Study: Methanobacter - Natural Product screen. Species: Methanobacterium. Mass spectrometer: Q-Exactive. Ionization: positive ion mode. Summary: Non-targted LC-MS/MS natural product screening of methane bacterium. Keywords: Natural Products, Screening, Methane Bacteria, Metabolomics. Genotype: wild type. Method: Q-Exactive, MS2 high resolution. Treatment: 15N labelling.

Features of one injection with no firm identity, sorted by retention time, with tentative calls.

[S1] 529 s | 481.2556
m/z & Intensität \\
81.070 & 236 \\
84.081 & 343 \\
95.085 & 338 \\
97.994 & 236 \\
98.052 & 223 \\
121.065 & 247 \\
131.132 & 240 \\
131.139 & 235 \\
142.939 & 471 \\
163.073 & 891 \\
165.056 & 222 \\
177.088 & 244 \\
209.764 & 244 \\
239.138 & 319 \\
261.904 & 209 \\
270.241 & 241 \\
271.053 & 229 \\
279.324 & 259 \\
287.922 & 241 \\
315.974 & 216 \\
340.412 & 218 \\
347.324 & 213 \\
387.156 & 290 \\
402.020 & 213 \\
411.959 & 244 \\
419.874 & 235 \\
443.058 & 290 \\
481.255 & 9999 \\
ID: Fragments with one fitting formula: 95.085 C7H11+, 84.081 C5H10N+, 81.070 C6H9+. Often a marker: 84.081 (lysine or pipecolate immonium); isomers are possible.

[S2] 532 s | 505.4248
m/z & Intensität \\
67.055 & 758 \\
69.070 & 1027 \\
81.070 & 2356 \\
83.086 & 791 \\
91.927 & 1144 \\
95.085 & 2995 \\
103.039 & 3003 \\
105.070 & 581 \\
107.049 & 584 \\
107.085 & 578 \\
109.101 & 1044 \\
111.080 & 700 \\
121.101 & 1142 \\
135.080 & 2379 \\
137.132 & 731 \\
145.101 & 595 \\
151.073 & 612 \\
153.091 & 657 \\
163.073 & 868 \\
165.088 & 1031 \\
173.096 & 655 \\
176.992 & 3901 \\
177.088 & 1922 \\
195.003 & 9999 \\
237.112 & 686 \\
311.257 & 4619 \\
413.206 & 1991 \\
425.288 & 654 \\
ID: Ion formula probably C32H57O4+. A better scan would help confirm this.

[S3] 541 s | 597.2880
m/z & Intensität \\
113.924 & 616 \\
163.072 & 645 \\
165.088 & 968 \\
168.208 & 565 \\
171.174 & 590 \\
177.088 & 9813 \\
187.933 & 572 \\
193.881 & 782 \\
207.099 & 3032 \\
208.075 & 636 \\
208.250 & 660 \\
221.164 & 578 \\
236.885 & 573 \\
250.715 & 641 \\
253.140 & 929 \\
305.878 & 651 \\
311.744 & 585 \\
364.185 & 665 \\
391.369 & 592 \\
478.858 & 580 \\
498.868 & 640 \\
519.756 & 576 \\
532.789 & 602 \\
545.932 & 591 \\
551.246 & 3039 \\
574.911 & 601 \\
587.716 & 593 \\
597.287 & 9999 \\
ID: Precursor loses C2H6O to 551.246. Candidate ion formulas, none certain: C28H46NaO12+ 0.11.

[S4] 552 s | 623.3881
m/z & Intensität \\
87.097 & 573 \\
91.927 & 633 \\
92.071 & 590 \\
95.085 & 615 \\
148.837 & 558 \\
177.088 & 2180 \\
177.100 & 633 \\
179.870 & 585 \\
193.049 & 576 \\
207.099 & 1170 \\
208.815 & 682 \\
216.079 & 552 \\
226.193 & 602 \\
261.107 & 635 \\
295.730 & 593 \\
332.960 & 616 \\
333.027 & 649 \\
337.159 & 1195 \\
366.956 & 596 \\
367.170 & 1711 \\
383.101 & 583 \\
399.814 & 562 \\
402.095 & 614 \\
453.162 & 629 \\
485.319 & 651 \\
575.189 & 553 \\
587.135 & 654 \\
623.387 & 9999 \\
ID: Fragments with one fitting formula: 95.085 C7H11+, 92.071 C3H10NO2+.

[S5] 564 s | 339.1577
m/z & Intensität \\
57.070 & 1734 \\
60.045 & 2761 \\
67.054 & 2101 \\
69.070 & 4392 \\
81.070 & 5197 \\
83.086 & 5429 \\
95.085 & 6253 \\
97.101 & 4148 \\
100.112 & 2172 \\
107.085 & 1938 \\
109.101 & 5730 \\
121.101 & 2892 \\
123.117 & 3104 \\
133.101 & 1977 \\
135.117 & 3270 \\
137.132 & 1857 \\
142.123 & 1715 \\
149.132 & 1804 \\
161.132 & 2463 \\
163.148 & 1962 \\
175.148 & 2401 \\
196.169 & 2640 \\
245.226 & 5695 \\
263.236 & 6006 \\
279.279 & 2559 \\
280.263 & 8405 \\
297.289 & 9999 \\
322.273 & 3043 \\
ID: Fragments with one fitting formula: 163.148 C12H19+, 161.132 C12H17+, 149.132 C11H17+, 137.132 C10H17+, 135.117 C10H15+, 133.101 C10H13+, 123.117 C9H15+, 121.101 C9H13+, 109.101 C8H13+, 107.085 C8H11+, 100.112 C6H14N+, 97.101 C7H13+, 95.085 C7H11+, 83.086 C6H11+, 81.070 C6H9+, 69.070 C5H9+, 67.054 C5H7+, 60.045 C2H6NO+, 57.070 C4H9+.

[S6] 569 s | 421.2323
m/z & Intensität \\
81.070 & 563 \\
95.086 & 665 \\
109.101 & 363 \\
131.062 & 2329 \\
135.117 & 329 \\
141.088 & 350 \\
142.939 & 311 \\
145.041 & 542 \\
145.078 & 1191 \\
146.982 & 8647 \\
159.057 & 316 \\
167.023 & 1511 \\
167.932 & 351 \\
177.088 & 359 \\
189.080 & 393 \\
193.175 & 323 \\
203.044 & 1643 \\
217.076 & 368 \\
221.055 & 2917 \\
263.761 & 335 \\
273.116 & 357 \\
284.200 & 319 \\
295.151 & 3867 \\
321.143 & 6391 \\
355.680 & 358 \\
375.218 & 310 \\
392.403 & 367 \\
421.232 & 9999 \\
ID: [M+Na]+ of C18H39O7P; best candidate, uncertain: Tri(butoxyethyl)phosphate, CCCCOCCOP(=O)(OCCOCCCC)OCCOCCCC. Class: Organic phosphoric acids and derivatives.
Ranked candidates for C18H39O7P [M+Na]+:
- Tri(butoxyethyl)phosphate, CCCCOCCOP(=O)(OCCOCCCC)OCCOCCCC (0.63)
- tris[2-(2-methylpropoxy)ethyl] phosphate, CC(C)COCCOP(=O)(OCCOCC(C)C)OCCOCC(C)C (0.11)
- not listed (0.26)
Peak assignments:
- m/z 81.070 C6H9+
- m/z 95.086 C7H11+
- m/z 109.101 C8H13+
- m/z 141.088 C6H14NaO2+
- m/z 146.982 C2H5NaO4P+
- m/z 203.044 C6H13NaO4P+
- m/z 221.055 C6H15NaO5P+
- m/z 321.143 C12H27NaO6P+
- m/z 421.232 precursor

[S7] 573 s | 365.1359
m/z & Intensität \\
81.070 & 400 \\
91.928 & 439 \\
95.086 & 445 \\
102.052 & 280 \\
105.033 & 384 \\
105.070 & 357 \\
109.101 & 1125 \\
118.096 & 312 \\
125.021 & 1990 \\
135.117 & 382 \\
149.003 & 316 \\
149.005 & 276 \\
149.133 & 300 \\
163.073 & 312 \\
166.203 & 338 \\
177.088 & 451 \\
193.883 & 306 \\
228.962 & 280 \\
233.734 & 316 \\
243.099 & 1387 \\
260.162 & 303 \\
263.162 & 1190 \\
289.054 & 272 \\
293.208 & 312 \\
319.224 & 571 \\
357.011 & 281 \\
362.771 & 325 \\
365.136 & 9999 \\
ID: C20H22NaO5+; most likely C20H22O5 as [M+Na]+. No structure assigned.
Peak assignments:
- m/z 81.070 C6H9+
- m/z 95.086 C7H11+
- m/z 105.033 C7H5O+
- m/z 105.070 C8H9+
- m/z 109.101 C8H13+
- m/z 125.021 C4H6NaO3+
- m/z 135.117 C10H15+
- m/z 149.133 C11H17+
- m/z 163.073 C8H12NaO2+
- m/z 243.099 C13H16NaO3+
- m/z 365.136 precursor

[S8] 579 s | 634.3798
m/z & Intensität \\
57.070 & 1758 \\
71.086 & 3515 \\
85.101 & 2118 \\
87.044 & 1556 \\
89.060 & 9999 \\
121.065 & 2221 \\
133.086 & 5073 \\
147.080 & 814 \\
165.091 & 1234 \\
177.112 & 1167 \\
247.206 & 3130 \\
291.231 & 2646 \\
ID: Ion formula probably C31H56NO12+.
Peak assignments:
- m/z 57.070 C4H9+
- m/z 71.086 C5H11+
- m/z 85.101 C6H13+
- m/z 87.044 C4H7O2+
- m/z 89.060 C4H9O2+
- m/z 121.065 C8H9O+
- m/z 133.086 C6H13O3+
- m/z 147.080 C10H11O+
- m/z 165.091 C10H13O2+
- m/z 177.112 C8H17O4+
- m/z 247.206 C17H27O+
- m/z 291.231 C19H31O2+

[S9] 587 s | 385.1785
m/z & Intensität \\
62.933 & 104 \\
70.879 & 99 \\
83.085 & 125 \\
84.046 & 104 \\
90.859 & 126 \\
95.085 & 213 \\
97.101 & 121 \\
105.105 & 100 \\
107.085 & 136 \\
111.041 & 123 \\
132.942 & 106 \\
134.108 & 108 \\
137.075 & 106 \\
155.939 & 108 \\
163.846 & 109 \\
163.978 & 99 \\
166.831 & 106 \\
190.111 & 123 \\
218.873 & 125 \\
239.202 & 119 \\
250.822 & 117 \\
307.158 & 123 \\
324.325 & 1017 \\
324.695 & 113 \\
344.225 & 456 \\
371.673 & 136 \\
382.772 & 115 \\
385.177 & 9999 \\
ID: Fragments with one fitting formula: 107.085 C8H11+, 97.101 C7H13+, 95.085 C7H11+, 83.085 C6H11+.

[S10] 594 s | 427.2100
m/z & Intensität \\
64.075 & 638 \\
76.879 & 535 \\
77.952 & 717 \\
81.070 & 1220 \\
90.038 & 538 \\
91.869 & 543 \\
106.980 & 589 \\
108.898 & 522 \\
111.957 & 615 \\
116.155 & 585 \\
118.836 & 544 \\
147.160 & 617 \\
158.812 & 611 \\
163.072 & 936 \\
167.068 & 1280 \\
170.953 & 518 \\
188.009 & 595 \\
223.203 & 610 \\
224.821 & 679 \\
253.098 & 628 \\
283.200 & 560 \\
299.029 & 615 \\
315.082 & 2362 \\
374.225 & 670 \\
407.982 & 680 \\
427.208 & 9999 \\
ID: Fragments with one fitting formula: 147.160 C6H19N4+, 81.070 C6H9+.

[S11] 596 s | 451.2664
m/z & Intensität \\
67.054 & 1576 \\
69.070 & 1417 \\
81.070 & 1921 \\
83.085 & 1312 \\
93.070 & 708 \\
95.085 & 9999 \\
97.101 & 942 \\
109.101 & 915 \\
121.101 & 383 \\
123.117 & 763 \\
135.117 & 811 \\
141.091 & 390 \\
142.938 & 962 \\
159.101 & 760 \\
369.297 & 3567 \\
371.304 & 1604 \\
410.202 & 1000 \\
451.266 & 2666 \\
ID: Fragments with one fitting formula: 135.117 C10H15+, 123.117 C9H15+, 109.101 C8H13+, 97.101 C7H13+, 95.085 C7H11+, 93.070 C7H9+, 83.085 C6H11+, 81.070 C6H9+, 69.070 C5H9+, 67.054 C5H7+.

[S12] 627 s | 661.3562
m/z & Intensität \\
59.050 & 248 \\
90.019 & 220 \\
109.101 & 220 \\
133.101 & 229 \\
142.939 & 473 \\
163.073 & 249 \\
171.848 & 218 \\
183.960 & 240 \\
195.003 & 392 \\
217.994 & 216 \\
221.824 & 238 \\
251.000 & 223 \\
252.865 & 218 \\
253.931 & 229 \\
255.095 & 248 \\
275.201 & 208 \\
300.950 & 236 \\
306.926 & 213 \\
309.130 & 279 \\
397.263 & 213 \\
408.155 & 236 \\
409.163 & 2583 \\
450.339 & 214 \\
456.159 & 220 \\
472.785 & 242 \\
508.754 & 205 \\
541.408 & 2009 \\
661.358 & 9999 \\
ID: Fragments with one fitting formula: 133.101 C10H13+, 109.101 C8H13+, 59.050 C3H7O+.

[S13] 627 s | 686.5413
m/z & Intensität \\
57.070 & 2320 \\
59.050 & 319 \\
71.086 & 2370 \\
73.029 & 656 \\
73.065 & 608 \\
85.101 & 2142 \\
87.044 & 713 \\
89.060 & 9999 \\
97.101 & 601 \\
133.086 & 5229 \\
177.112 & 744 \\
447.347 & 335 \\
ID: [M+NH4]+ of C35H72O11; a weak lead is CCCCCCCCCCCCCCCOCCOCCOCCOCCOCCOCCOCCOCCOCCOCCO or something close to it. Class: Organooxygen compounds.
Ranked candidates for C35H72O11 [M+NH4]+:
- CCCCCCCCCCCCCCCOCCOCCOCCOCCOCCOCCOCCOCCOCCOCCO (0.40)
- not listed (0.60)
Peak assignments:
- m/z 57.070 C4H9+
- m/z 71.086 C5H11+
- m/z 73.029 C3H5O2+
- m/z 73.065 C4H9O+
- m/z 85.101 C6H13+
- m/z 87.044 C4H7O2+
- m/z 89.060 C4H9O2+
- m/z 97.101 C7H13+
- m/z 133.086 C6H13O3+
- m/z 177.112 C8H17O4+

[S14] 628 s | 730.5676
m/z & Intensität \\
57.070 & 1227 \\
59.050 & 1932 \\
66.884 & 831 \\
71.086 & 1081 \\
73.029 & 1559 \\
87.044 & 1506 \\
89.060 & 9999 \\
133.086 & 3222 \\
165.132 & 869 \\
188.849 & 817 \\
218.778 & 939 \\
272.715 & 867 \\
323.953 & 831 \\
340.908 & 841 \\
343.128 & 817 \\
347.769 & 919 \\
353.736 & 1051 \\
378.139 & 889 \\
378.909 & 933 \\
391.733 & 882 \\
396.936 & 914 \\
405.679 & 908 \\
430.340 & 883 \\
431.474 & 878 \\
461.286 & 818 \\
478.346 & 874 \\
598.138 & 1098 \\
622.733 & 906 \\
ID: Ion formula probably C37H80NO12+. Class: Organooxygen compounds.
Peak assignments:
- m/z 57.070 C4H9+
- m/z 59.050 C3H7O+
- m/z 71.086 C5H11+
- m/z 73.029 C3H5O2+
- m/z 87.044 C4H7O2+
- m/z 89.060 C4H9O2+
- m/z 133.086 C6H13O3+

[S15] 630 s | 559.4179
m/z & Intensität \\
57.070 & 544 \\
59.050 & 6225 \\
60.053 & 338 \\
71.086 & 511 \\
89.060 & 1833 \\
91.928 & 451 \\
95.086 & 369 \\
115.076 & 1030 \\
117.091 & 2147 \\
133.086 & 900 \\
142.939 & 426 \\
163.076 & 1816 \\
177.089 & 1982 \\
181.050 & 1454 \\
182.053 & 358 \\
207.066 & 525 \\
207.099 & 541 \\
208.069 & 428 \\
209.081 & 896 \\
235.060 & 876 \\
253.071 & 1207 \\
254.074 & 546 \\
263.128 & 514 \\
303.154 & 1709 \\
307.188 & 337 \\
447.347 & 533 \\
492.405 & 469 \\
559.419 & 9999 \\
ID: Fragments with one fitting formula: 95.086 C7H11+, 89.060 C4H9O2+, 71.086 C5H11+, 59.050 C3H7O+, 57.070 C4H9+. Often a marker: 89.060 (polyethylene glycol unit); isomers are possible.
